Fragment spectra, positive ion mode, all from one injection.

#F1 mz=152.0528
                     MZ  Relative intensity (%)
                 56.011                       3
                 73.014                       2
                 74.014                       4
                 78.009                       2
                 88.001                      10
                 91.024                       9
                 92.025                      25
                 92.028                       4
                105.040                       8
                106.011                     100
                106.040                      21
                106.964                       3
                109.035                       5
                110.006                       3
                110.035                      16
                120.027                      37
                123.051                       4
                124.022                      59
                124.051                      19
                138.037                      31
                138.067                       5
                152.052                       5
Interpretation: Reads as magnesium adduct ion (MgC3H12O5+). Elutes at 24.3 min.

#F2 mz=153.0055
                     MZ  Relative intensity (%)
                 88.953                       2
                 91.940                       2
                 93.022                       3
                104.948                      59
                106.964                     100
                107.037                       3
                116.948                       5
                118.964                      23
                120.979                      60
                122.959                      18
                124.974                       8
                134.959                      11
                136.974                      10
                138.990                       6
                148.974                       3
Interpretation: Likely inorganic or metal-containing ion. Elutes at 24.3 min.

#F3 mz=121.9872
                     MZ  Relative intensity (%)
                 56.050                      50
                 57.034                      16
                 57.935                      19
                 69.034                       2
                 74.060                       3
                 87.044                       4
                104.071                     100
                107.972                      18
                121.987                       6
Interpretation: Likely inorganic or metal-containing ion. A better scan would help confirm this. Elutes at 24.3 min.

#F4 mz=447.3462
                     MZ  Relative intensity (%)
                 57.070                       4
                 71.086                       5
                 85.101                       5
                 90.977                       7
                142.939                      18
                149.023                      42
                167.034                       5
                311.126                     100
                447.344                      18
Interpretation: Composition C26H48NaO4+; not identified further. A better scan would help confirm this. Elutes at 24.3 min.

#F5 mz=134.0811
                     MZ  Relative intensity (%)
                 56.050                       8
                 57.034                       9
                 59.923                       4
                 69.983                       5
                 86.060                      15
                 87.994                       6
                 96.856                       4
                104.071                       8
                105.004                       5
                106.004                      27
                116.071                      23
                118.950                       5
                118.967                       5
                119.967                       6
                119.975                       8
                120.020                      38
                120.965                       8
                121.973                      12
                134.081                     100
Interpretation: Losses from the precursor: H2O to 116.071, CH2O to 104.071. Low-mass fragments fit 116.071 C5H10NO2+, 104.071 C4H10NO2+, 86.060 C4H8NO+, 57.034 C3H5O+, 56.050 C3H6N+. Elutes at 24.3 min.

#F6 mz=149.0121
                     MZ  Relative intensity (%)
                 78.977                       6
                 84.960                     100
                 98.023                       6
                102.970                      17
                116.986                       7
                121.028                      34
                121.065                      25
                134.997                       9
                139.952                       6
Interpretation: Likely inorganic or metal-containing ion. Elutes at 24.4 min.

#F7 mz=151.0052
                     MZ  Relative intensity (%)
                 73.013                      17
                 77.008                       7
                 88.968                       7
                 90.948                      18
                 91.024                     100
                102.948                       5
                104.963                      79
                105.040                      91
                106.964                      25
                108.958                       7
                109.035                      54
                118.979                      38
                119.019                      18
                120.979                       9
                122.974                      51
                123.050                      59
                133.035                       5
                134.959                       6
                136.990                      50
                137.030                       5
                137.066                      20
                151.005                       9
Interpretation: Reads as iron adduct ion (FeC3H11O3+). A better scan would help confirm this. Elutes at 24.4 min.

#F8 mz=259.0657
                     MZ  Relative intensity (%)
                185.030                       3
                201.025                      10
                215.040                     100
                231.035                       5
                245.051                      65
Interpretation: Candidate ion formulas, none certain: C8H19O5S2+ (96% of fragment height). Elutes at 24.4 min.

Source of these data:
Acquired on: Q Exactive HF
This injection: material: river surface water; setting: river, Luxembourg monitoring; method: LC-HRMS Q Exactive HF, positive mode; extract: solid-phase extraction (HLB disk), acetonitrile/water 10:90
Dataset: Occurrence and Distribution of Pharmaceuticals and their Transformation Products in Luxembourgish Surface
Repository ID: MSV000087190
